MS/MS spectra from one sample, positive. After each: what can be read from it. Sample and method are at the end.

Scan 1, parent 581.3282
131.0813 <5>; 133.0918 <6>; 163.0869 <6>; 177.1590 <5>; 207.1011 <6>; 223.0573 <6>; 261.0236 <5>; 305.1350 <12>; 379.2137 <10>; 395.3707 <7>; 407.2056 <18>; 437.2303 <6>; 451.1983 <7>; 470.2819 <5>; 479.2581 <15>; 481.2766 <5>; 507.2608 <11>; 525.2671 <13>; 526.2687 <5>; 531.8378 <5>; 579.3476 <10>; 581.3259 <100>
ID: Neutral losses: C4H8 to 525.2671. Fragments with one fitting formula: 131.0813 C5H11N2O2+. Formula: undetermined. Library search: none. RT = 550 s

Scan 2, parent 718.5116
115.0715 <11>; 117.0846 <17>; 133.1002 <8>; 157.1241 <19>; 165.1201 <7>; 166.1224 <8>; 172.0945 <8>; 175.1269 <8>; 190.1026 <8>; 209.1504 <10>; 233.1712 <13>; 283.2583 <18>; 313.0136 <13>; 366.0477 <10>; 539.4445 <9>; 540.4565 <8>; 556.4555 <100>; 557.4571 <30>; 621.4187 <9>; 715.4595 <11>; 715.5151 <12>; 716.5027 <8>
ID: Fragments with one fitting formula: 166.1224 C10H16NO+, 133.1002 C10H13+. Formula: undetermined. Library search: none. RT = 553 s

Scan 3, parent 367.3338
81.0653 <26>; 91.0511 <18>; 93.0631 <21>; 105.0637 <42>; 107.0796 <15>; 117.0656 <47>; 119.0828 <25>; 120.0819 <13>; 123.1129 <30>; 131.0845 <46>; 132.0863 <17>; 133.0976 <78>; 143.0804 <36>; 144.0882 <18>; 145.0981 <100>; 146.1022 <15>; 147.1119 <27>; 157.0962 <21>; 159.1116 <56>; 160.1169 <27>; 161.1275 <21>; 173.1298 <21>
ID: Fragments with one fitting formula: 147.1119 C6H15N2O2+, 143.0804 C6H11N2O2+, 131.0845 C10H11+, 117.0656 C4H9N2O2+. Formula: undetermined. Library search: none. RT = 556 s

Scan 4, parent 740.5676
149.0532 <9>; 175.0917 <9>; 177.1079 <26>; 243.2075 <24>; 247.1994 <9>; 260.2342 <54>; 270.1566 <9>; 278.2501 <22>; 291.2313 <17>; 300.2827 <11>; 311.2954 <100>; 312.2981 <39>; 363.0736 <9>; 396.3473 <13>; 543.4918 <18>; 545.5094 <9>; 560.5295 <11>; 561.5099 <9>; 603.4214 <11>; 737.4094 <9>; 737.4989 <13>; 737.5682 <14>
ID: Tentative composition C42H78NO9+. This scan alone may not settle the call. RT = 559 s

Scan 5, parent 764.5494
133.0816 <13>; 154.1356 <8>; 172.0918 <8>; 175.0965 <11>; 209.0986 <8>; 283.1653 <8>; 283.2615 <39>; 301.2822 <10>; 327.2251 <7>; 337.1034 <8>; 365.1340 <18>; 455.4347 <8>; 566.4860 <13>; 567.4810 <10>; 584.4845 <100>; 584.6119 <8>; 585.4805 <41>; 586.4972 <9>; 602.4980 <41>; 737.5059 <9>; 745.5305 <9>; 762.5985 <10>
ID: Neutral losses: C6H10O5 to 602.4980, C6H12O6 to 584.4845. Formula: undetermined. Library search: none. RT = 560 s

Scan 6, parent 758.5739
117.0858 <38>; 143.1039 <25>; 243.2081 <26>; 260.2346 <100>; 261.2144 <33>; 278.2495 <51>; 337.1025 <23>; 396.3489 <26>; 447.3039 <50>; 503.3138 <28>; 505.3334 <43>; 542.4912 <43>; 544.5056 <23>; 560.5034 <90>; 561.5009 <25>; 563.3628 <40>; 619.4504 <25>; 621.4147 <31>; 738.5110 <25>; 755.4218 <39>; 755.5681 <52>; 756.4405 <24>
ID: Formula: undetermined. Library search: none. RT = 560 s

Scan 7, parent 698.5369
91.0505 <8>; 99.0813 <7>; 108.0833 <7>; 109.0917 <7>; 117.0890 <7>; 127.0355 <10>; 159.1162 <8> "C12H15+"; 175.1286 <16>; 177.1093 <21>; 271.2589 <9>; 278.2333 <7>; 311.2942 <100> "C20H39O2+"; 312.2981 <37>; 325.2419 <7>; 347.1167 <8>; 377.1241 <10>; 379.3506 <9>; 422.3900 <7>; 459.3180 <7>; 585.4077 <12>; 695.4565 <8>; 698.5430 <12> "C36H76NO11+ precursor"
ID: Likely formula C36H72O11 ([M+NH4]+, ion C36H76NO11+). This scan alone may not settle the call. RT = 562 s.
Chance of each structure for C36H72O11 [M+NH4]+: 0.24 CCCCCCCCCCCCCCCCCC(=O)OCCOCCOCCOCCOCCOCCOCCOCCOCCO | 0.76 not listed

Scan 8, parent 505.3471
93.0627 <6>; 96.0880 <5>; 133.0624 <6> "C7H10NaO+"; 135.1161 <5> "C10H15+"; 149.0595 <8> "C9H9O2+"; 149.0895 <6>; 164.1046 <4>; 165.1264 <5> "C11H17O+"; 183.0957 <7>; 184.0917 <5>; 195.1592 <4>; 199.1311 <16>; 200.1336 <4>; 223.1192 <4>; 309.2758 <42> "C18H38NaO2+"; 310.2740 <4>; 365.0669 <6>; 463.3395 <4>; 487.4037 <5>; 505.3495 <100> "C28H50NaO6+ precursor"
ID: Tentative composition C28H50NaO6+. This scan alone may not settle the call. RT = 563 s

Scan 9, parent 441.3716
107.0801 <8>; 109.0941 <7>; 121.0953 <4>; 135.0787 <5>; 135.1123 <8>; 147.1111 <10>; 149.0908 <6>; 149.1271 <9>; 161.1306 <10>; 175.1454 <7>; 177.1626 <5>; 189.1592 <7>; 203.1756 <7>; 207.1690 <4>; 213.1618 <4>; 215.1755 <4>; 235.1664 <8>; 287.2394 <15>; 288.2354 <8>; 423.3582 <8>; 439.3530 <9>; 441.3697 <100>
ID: The ion is C30H49O2+. RT = 564 s

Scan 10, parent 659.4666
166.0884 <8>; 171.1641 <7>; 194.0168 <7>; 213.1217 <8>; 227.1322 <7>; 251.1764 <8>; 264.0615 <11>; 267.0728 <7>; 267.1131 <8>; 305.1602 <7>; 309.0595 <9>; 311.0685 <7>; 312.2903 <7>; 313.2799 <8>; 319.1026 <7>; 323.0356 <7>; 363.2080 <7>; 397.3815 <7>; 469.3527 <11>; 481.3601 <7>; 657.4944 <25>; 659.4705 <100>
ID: Tentative composition C34H68NaO10+. Another ion of the same compound would help confirm this. RT = 565 s

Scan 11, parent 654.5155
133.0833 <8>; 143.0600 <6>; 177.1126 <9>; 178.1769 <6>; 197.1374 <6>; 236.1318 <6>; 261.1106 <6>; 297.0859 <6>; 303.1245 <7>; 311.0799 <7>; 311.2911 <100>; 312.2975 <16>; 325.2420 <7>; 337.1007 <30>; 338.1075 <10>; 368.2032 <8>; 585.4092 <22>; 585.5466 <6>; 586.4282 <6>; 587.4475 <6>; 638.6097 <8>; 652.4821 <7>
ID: Tentative composition C34H72NO10+. This scan alone may not settle the call. Much of the strong signal is not assigned to this ion. RT = 565 s

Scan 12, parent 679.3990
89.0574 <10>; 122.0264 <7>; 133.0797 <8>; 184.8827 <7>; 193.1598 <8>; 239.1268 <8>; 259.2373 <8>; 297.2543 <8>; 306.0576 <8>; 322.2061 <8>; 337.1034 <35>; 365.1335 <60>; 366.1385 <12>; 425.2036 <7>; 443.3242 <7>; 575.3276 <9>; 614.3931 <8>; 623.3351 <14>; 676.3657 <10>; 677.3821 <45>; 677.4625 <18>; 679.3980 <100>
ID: Neutral losses: C4H8 to 623.3351. Formula: undetermined. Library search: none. RT = 568 s

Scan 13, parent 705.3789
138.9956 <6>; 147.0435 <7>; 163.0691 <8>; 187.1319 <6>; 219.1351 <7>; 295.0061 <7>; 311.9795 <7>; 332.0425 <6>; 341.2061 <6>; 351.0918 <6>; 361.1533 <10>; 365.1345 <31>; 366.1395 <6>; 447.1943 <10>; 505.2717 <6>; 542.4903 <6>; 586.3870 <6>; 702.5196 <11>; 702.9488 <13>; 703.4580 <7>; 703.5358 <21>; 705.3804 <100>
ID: Tentative composition C36H58NaO12+. This scan alone may not settle the call. RT = 568 s

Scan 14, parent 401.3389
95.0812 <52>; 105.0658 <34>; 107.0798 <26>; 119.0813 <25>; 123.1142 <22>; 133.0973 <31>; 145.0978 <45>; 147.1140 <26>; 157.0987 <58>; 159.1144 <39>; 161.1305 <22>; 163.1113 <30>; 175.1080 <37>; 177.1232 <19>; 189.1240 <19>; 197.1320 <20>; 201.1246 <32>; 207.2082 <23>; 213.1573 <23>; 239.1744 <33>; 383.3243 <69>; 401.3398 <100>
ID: Tentative composition C27H45O2+. Much of the strong signal is not assigned to this ion. RT = 571 s

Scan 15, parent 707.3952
191.1030 <2> "C10H16NaO2+"; 247.0624 <1>; 255.2408 <2>; 261.2211 <2> "C18H29O+"; 295.0053 <3> "C10H8NaO9+"; 296.0078 <6>; 305.2431 <2> "C18H34NaO2+"; 313.0211 <3>; 314.0131 <2>; 365.1383 <2> "C22H21O5+"; 393.2141 <2>; 399.3068 <2> "C21H44NaO5+"; 484.3749 <2>; 505.2831 <3>; 577.2626 <6> "C28H42NaO11+"; 578.2669 <2>; 651.3317 <8> "C32H52NaO12+ (C4H8 lost)"; 652.3385 <5> "C32H53NaO12+•"; 703.5295 <2>; 705.3793 <2>; 705.4469 <3>; 707.3973 <100> "C36H60NaO12+ precursor"
ID: Tentative composition C36H60NaO12+. RT = 571 s

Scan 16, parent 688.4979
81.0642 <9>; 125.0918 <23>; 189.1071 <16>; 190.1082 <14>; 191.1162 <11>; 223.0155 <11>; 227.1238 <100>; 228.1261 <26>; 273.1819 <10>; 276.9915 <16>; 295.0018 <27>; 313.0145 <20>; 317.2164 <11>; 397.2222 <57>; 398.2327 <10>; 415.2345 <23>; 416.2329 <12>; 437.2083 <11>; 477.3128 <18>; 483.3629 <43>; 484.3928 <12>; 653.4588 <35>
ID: The ion is C37H70NO10+. This scan alone may not settle the call. Much of the strong signal is not assigned to this ion. RT = 573 s

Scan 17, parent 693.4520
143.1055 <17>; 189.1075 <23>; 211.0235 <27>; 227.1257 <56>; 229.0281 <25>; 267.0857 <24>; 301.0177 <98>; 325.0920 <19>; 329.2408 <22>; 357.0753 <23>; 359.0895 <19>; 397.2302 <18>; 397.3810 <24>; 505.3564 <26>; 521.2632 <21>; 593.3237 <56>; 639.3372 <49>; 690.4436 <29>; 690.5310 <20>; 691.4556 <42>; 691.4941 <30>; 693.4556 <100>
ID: The ion is C37H66NaO10+. This scan alone may not settle the call. RT = 575 s

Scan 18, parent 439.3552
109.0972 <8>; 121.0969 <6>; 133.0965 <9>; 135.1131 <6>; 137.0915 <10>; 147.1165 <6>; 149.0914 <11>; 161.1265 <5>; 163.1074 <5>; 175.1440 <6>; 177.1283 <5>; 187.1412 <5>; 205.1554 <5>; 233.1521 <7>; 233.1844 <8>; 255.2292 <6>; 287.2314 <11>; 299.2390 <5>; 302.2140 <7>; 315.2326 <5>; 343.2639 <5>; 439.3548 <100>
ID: The ion is C30H47O2+. RT = 575 s

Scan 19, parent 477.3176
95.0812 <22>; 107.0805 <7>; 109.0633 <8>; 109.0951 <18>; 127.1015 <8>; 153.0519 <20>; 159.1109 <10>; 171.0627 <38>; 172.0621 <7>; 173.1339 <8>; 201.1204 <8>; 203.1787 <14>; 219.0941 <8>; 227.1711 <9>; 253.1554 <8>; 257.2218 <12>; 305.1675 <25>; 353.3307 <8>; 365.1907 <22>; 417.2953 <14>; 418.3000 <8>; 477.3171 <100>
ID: Tentative composition C26H46NaO6+. RT = 576 s

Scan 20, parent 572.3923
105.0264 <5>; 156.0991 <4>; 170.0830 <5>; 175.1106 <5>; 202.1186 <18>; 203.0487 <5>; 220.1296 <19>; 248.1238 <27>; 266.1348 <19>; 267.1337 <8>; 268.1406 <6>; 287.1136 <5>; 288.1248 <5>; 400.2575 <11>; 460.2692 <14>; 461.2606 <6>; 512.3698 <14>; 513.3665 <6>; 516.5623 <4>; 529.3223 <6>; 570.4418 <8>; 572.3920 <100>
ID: Neutral losses: C2H4O2 to 512.3698. Formula: undetermined. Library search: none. RT = 585 s

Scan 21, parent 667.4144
79.0626 <5>; 111.1158 <5> "C8H15+"; 133.0889 <6>; 155.1061 <6> "C9H15O2+"; 195.1011 <6> "C11H15O3+"; 243.1409 <6>; 251.2222 <6>; 257.0915 <6>; 265.1427 <6> "C15H21O4+"; 311.2865 <6>; 365.1351 <9> "C20H22NaO5+"; 488.3371 <6>; 540.4111 <5>; 577.3741 <6> "C33H53O8+ (C5H7Na lost)"; 599.4248 <100>; 600.4313 <46>; 601.4462 <9>; 615.4268 <5> "C37H59O7+ (CHNaO lost)"; 621.4084 <21> "C37H58NaO6+ (CH2O2 lost)"; 623.4208 <5>; 664.5112 <7>; 665.4827 <11>
ID: Tentative composition C38H60NaO8+. This scan alone may not settle the call. RT = 585 s

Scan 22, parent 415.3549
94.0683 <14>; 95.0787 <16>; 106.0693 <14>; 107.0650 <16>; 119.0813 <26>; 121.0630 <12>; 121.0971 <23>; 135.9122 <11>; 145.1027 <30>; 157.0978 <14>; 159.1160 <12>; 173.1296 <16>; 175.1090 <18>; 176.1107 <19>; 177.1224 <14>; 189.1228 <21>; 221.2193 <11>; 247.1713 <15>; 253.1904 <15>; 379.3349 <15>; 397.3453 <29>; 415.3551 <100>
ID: Tentative composition C28H47O2+. Much of the strong signal is not assigned to this ion. RT = 588 s

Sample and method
Organism: Homo sapiens
Instrument: maXis
Study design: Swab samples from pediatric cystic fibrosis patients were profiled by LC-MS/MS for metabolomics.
Method: maXis LC-MS/MS
Clinical group: pediatric cystic fibrosis
Title: Pediatric CF samples
